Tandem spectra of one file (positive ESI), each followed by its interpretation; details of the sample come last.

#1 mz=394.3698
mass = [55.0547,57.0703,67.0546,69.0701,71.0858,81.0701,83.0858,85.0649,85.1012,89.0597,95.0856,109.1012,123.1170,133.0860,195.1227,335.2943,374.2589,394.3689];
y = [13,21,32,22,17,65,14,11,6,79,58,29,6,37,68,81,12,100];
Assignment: Small ions: 133.0860 C6H13O3+, 123.1170 C9H15+, 109.1012 C8H13+, 95.0856 C7H11+, 89.0597 C4H9O2+, 85.1012 C6H13+, 85.0649 C5H9O+, 83.0858 C6H11+, 81.0701 C6H9+, 71.0858 C5H11+, 69.0701 C5H9+, 67.0546 C5H7+, 57.0703 C4H9+, 55.0547 C4H7+. Often a marker: 133.0860 (polyethylene glycol unit), 89.0597 (polyethylene glycol unit); isomers are possible. No formula scored well. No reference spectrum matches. It comes off at 7.4 min.

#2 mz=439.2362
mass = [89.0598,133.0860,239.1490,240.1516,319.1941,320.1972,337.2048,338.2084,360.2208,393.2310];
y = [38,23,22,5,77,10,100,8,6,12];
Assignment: Mass differences fit CH2O2 to 393.2310. Small ions: 133.0860 C6H13O3+, 89.0598 C4H9O2+. Often a marker: 133.0860 (polyethylene glycol unit), 89.0598 (polyethylene glycol unit); isomers are possible. Candidate ion formulas, none certain: C20H39O8S+ (88% of fragment height). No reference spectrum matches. It comes off at 7.4 min.

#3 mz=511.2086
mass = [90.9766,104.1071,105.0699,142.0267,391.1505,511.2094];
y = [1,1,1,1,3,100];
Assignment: Tentative composition C30H32NaO6+. It comes off at 7.5 min.
Fragment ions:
  105.0699 C8H9+
  142.0267 C6H6O4+•
  391.1505 C22H24NaO5+
  511.2094 C30H32NaO6+ (precursor)
